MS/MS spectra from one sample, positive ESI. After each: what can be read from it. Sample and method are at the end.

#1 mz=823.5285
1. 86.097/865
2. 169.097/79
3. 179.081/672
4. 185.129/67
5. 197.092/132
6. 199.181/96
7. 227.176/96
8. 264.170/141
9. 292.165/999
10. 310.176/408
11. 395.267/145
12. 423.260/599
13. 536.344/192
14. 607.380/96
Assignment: Fragments with one fitting formula: 169.097 C8H13N2O2+, 86.097 C5H12N+. RT 7.7 min.

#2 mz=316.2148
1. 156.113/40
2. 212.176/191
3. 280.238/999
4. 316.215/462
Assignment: Precursor loses HCl to 280.238. Formula candidates: C16H31ClN3O+ 0.12. RT 7.7 min.

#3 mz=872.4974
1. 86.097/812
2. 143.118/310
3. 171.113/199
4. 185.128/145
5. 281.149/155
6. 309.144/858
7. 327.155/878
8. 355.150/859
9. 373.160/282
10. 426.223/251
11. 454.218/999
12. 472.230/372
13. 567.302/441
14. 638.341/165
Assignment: Fragments with one fitting formula: 171.113 C8H15N2O2+, 143.118 C7H15N2O+, 86.097 C5H12N+. RT 7.7 min.

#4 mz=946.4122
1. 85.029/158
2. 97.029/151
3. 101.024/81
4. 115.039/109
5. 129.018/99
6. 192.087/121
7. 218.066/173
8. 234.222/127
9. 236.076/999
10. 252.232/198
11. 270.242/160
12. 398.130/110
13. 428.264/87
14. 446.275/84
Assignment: Fragments with one fitting formula: 115.039 C5H7O3+, 101.024 C4H5O3+, 97.029 C5H5O2+, 85.029 C4H5O2+. RT 7.8 min.

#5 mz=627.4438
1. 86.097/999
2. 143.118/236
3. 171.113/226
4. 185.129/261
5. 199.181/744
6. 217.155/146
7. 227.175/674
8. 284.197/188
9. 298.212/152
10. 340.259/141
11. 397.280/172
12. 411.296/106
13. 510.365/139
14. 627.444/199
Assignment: Fragments with one fitting formula: 143.118 C7H15N2O+, 86.097 C5H12N+. Formula candidates: C31H59N6O7+ 0.34. RT 7.8 min.

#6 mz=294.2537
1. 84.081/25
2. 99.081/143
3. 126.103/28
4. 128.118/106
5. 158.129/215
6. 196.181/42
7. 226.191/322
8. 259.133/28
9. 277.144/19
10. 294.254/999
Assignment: C17H32N3O+; most likely C17H31N3O as [M+H]+. No structure assigned. Confidence 0.79. RT 7.8 min.
Fragment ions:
- 294.254 C17H32N3O+ (precursor)
- 226.191 C12H24N3O+ (loss of C5H8)
- 196.181 C11H22N3+ (loss of C6H10O)
- 158.129 C7H16N3O+
- 128.118 C6H14N3+
- 126.103 C6H12N3+
- 99.081 C6H11O+
- 84.081 C5H10N+

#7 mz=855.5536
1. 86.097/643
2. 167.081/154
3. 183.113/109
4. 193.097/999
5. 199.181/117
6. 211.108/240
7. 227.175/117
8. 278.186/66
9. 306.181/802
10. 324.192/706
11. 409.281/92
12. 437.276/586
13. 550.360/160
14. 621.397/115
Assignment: Fragments with one fitting formula: 86.097 C5H12N+. RT 7.8 min.

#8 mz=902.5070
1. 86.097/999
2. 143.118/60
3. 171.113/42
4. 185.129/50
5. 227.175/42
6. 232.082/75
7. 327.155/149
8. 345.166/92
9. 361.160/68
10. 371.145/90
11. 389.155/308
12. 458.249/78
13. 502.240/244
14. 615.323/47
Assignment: Fragments with one fitting formula: 143.118 C7H15N2O+, 86.097 C5H12N+. RT 7.8 min.

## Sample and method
Source given for the study: environmental samples
Instrument: Q Exactive
Preparation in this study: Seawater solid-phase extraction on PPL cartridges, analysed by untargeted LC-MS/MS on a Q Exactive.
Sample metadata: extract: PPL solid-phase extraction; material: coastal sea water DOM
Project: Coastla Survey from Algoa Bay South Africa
